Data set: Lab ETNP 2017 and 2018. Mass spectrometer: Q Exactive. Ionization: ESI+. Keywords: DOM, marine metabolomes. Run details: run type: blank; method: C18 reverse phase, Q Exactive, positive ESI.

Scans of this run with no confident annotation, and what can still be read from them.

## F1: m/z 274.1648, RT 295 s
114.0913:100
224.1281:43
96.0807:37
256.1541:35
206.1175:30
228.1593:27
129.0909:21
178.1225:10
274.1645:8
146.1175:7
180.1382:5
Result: Tentatively 6-[(6-methoxy-6-oxohexyl)amino]-6-oxohexanoic acid, COC(=O)CCCCCNC(=O)CCCCC(=O)O (C13H23NO5, [M+H]+). Likely class: Fatty Acyls.
Ranked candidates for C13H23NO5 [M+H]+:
  6-[(6-methoxy-6-oxohexyl)amino]-6-oxohexanoic acid, COC(=O)CCCCCNC(=O)CCCCC(=O)O 0.67
  other 0.33
Assigned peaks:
  m/z 96.0807 C6H10N+
  m/z 114.0913 C6H12NO+
  m/z 129.0909 C7H13O2+
  m/z 146.1175 C7H16NO2+
  m/z 178.1225 C11H16NO+
  m/z 180.1382 C11H18NO+
  m/z 206.1175 C12H16NO2+
  m/z 224.1281 C12H18NO3+
  m/z 228.1593 C12H22NO3+
  m/z 256.1541 C13H22NO4+
  m/z 274.1645 C13H24NO5+ (precursor)

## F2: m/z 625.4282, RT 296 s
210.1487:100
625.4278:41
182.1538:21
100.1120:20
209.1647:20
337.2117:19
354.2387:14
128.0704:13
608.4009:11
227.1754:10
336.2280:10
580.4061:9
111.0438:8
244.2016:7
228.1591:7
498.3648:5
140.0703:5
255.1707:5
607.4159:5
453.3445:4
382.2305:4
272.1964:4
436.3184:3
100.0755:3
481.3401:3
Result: Likely formula C31H56N6O7 ([M+H]+, ion C31H57N6O7+).
Assigned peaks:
  m/z 100.1120 C6H14N+
  m/z 111.0438 C6H7O2+
  m/z 128.0704 C6H10NO2+
  m/z 140.0703 C7H10NO2+
  m/z 182.1538 C11H20NO+
  m/z 209.1647 C12H21N2O+
  m/z 210.1487 C12H20NO2+
  m/z 227.1754 C12H23N2O2+
  m/z 228.1591 C12H22NO3+
  m/z 244.2016 C12H26N3O2+
  m/z 255.1707 C13H23N2O3+
  m/z 336.2280 C18H30N3O3+
  m/z 337.2117 C18H29N2O4+
  m/z 354.2387 C18H32N3O4+
  m/z 382.2305 C14H32N5O7+
  m/z 498.3648 C25H48N5O5+
  m/z 580.4061 C30H54N5O6+
  m/z 607.4159 C31H55N6O6+
  m/z 608.4009 C31H54N5O7+
  m/z 625.4278 C31H57N6O7+ (precursor)

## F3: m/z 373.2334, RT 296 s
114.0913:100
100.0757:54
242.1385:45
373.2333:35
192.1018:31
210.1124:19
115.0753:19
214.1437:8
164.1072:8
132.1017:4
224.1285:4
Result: Tentatively O=C(O)CCCCCNC(=O)CCCCC(=O)NCCCCCC(=O)O (C18H32N2O6, [M+H]+).
Ranked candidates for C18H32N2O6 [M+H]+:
  O=C(O)CCCCCNC(=O)CCCCC(=O)NCCCCCC(=O)O 0.57
  other 0.43
Assigned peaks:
  m/z 100.0757 C5H10NO+
  m/z 114.0913 C6H12NO+
  m/z 115.0753 C6H11O2+
  m/z 132.1017 C6H14NO2+
  m/z 164.1072 C10H14NO+
  m/z 192.1018 C11H14NO2+
  m/z 210.1124 C11H16NO3+
  m/z 214.1437 C11H20NO3+
  m/z 242.1385 C12H20NO4+
  m/z 373.2333 C18H33N2O6+ (precursor)

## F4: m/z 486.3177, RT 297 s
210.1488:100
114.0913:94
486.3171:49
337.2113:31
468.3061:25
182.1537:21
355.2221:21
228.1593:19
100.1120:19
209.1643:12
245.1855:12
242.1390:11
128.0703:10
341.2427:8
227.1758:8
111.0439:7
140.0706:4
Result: Tentatively O=C(O)CCCCCNC(=O)CCCCCNC(=O)CCCCCNC(=O)CCCCC(=O)O or a related isomer (C24H43N3O7, [M+H]+). Likely class: Carboxylic acids and derivatives.
Ranked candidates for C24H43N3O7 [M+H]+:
  O=C(O)CCCCCNC(=O)CCCCCNC(=O)CCCCCNC(=O)CCCCC(=O)O 0.18
  other 0.82
Assigned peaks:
  m/z 100.1120 C6H14N+
  m/z 111.0439 C6H7O2+
  m/z 114.0913 C6H12NO+
  m/z 128.0703 C6H10NO2+
  m/z 140.0706 C7H10NO2+
  m/z 182.1537 C11H20NO+
  m/z 209.1643 C12H21N2O+
  m/z 210.1488 C12H20NO2+
  m/z 227.1758 C12H23N2O2+
  m/z 228.1593 C12H22NO3+
  m/z 242.1390 C12H20NO4+
  m/z 245.1855 C12H25N2O3+
  m/z 337.2113 C18H29N2O4+
  m/z 341.2427 C18H33N2O4+
  m/z 355.2221 C18H31N2O5+
  m/z 468.3061 C24H42N3O6+
  m/z 486.3171 C24H44N3O7+ (precursor)

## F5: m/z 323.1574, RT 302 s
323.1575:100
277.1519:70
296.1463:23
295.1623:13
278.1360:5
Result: Tentative composition C14H24N2NaO5+.
Assigned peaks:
  m/z 277.1519 C13H22N2NaO3+
  m/z 278.1360 C13H21NNaO4+
  m/z 295.1623 C13H24N2NaO4+
  m/z 296.1463 C13H23NNaO5+
  m/z 323.1575 C14H24N2NaO5+ (precursor)

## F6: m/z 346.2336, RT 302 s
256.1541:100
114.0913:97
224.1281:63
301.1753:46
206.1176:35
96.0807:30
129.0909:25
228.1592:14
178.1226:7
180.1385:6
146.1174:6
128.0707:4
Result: Tentative composition C16H32N3O5+.
Assigned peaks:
  m/z 96.0807 C6H10N+
  m/z 114.0913 C6H12NO+
  m/z 129.0909 C7H13O2+
  m/z 146.1174 C7H16NO2+
  m/z 178.1226 C11H16NO+
  m/z 180.1385 C11H18NO+
  m/z 228.1592 C12H22NO3+
  m/z 256.1541 C13H22NO4+
  m/z 301.1753 C14H25N2O5+

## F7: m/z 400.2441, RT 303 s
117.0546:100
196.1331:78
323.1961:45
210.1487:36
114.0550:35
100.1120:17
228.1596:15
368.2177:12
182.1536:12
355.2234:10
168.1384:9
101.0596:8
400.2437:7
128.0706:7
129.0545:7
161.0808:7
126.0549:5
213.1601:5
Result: Likely formula C19H33N3O6 ([M+H]+, ion C19H34N3O6+).
Assigned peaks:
  m/z 100.1120 C6H14N+
  m/z 101.0596 C5H9O2+
  m/z 114.0550 C5H8NO2+
  m/z 117.0546 C5H9O3+
  m/z 126.0549 C6H8NO2+
  m/z 128.0706 C6H10NO2+
  m/z 129.0545 C6H9O3+
  m/z 161.0808 C7H13O4+
  m/z 168.1384 C10H18NO+
  m/z 182.1536 C11H20NO+
  m/z 196.1331 C11H18NO2+
  m/z 210.1487 C12H20NO2+
  m/z 213.1601 C11H21N2O2+
  m/z 228.1596 C12H22NO3+
  m/z 323.1961 C17H27N2O4+
  m/z 355.2234 C18H31N2O5+
  m/z 368.2177 C18H30N3O5+
  m/z 400.2437 C19H34N3O6+ (precursor)

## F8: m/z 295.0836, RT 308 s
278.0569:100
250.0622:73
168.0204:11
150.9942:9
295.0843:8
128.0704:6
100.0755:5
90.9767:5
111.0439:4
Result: Neutral losses: NH3 to 278.0569, CH3NO to 250.0622. Small ions: 128.0704 C6H10NO2+, 100.0755 C5H10NO+. Formula candidates: C14H16ClN2O3+ (80% of fragment height); C10H16N4NaO3S+ (87% of fragment height); C13H16N2O4P+ (80% of fragment height).

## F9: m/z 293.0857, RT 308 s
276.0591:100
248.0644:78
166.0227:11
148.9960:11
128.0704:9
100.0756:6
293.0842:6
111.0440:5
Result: Likely formula C11H21BrN2O2 ([M+H]+, ion C11H22BrN2O2+). Likely class: Fatty Acyls.
Ranked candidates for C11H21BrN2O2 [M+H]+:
  NC(=O)CCCCC(=O)NCCCCCBr (in silico) 0.16
  other 0.84
Assigned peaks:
  m/z 100.0756 C5H10NO+
  m/z 111.0440 C6H7O2+
  m/z 128.0704 C6H10NO2+
  m/z 148.9960 C5H10Br+
  m/z 166.0227 C5H13BrN+
  m/z 248.0644 C10H19BrNO+
  m/z 276.0591 C11H19BrNO2+
  m/z 293.0842 C11H22BrN2O2+ (precursor)

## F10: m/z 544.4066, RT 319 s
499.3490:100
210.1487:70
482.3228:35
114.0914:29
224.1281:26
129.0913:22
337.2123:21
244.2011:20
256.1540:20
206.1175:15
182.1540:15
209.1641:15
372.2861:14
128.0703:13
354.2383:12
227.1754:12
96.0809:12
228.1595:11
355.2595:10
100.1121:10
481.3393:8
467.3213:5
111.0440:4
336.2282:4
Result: Neutral losses: C2H7N to 499.3490. Small ions: 129.0913 C7H13O2+, 128.0703 C6H10NO2+, 114.0914 C6H12NO+, 100.1121 C6H14N+, 96.0809 C6H10N+.

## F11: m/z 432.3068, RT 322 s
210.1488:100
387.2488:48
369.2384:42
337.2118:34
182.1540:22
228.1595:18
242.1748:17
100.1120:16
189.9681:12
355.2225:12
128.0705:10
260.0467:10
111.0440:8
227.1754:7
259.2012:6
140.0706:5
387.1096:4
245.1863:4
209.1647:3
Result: Tentative composition C21H42N3O6+.
Assigned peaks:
  m/z 100.1120 C6H14N+
  m/z 111.0440 C6H7O2+
  m/z 128.0705 C6H10NO2+
  m/z 140.0706 C7H10NO2+
  m/z 182.1540 C11H20NO+
  m/z 210.1488 C12H20NO2+
  m/z 227.1754 C12H23N2O2+
  m/z 228.1595 C12H22NO3+
  m/z 242.1748 C13H24NO3+
  m/z 259.2012 C13H27N2O3+
  m/z 337.2118 C18H29N2O4+
  m/z 355.2225 C18H31N2O5+
  m/z 369.2384 C19H33N2O5+
  m/z 387.2488 C19H35N2O6+

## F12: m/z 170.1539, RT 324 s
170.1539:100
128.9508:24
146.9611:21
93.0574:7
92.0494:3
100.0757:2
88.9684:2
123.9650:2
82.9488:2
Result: Tentative composition C10H20NO+. This spectrum alone may not be enough to confirm it.

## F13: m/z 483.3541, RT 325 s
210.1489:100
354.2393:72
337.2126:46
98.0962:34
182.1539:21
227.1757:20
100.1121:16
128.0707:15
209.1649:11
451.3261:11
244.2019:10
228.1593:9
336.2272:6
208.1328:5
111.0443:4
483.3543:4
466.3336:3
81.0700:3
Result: Likely formula C25H46N4O5 ([M+H]+, ion C25H47N4O5+).
Assigned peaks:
  m/z 98.0962 C6H12N+
  m/z 100.1121 C6H14N+
  m/z 128.0707 C6H10NO2+
  m/z 182.1539 C11H20NO+
  m/z 208.1328 C12H18NO2+
  m/z 209.1649 C12H21N2O+
  m/z 210.1489 C12H20NO2+
  m/z 227.1757 C12H23N2O2+
  m/z 228.1593 C12H22NO3+
  m/z 244.2019 C12H26N3O2+
  m/z 336.2272 C18H30N3O3+
  m/z 337.2126 C18H29N2O4+
  m/z 354.2393 C18H32N3O4+
  m/z 451.3261 C24H43N4O4+
  m/z 483.3543 C25H47N4O5+ (precursor)

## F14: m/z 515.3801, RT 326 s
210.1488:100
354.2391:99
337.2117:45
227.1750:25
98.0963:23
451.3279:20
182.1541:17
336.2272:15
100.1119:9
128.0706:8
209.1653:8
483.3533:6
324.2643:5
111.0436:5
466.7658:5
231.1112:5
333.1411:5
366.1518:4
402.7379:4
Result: Tentative composition C26H51N4O6+. This ion alone may not settle the call.
Assigned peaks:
  m/z 98.0963 C6H12N+
  m/z 100.1119 C6H14N+
  m/z 111.0436 C6H7O2+
  m/z 128.0706 C6H10NO2+
  m/z 182.1541 C11H20NO+
  m/z 209.1653 C12H21N2O+
  m/z 210.1488 C12H20NO2+
  m/z 227.1750 C12H23N2O2+
  m/z 324.2643 C18H34N3O2+
  m/z 354.2391 C18H32N3O4+
  m/z 451.3279 C24H43N4O4+
  m/z 483.3533 C25H47N4O5+

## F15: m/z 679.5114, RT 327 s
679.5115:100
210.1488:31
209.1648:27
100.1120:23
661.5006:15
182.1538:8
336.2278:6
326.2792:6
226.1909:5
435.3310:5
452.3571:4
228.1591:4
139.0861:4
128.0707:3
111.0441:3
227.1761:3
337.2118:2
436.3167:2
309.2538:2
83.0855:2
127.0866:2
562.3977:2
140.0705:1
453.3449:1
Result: Tentatively O=C1CCCCC(=O)NCCCCCCNC(=O)CCCCC(=O)NCCCCCCNC(=O)CCCCC(=O)NCCCCCCN1 or a related isomer (C36H66N6O6, [M+H]+). Likely class: Lactams.
Ranked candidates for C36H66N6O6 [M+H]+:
  O=C1CCCCC(=O)NCCCCCCNC(=O)CCCCC(=O)NCCCCCCNC(=O)CCCCC(=O)NCCCCCCN1 0.35
  other 0.65
Assigned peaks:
  m/z 83.0855 C6H11+
  m/z 100.1120 C6H14N+
  m/z 111.0441 C6H7O2+
  m/z 127.0866 C6H11N2O+
  m/z 128.0707 C6H10NO2+
  m/z 139.0861 C7H11N2O+
  m/z 182.1538 C11H20NO+
  m/z 209.1648 C12H21N2O+
  m/z 210.1488 C12H20NO2+
  m/z 226.1909 C12H24N3O+
  m/z 227.1761 C12H23N2O2+
  m/z 228.1591 C12H22NO3+
  m/z 309.2538 C18H33N2O2+
  m/z 326.2792 C18H36N3O2+
  m/z 336.2278 C18H30N3O3+
  m/z 337.2118 C18H29N2O4+
  m/z 436.3167 C24H42N3O4+
  m/z 661.5006 C36H65N6O5+
  m/z 679.5115 C36H67N6O6+ (precursor)

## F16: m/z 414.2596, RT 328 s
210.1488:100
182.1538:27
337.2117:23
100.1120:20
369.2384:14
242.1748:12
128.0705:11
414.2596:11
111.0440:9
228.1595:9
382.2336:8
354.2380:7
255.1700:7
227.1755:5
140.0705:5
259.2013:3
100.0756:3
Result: Likely formula C20H35N3O6 ([M+H]+, ion C20H36N3O6+).
Assigned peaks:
  m/z 100.1120 C6H14N+
  m/z 111.0440 C6H7O2+
  m/z 128.0705 C6H10NO2+
  m/z 140.0705 C7H10NO2+
  m/z 182.1538 C11H20NO+
  m/z 210.1488 C12H20NO2+
  m/z 227.1755 C12H23N2O2+
  m/z 228.1595 C12H22NO3+
  m/z 242.1748 C13H24NO3+
  m/z 255.1700 C13H23N2O3+
  m/z 337.2117 C18H29N2O4+
  m/z 354.2380 C18H32N3O4+
  m/z 369.2384 C19H33N2O5+
  m/z 382.2336 C19H32N3O5+
  m/z 414.2596 C20H36N3O6+ (precursor)
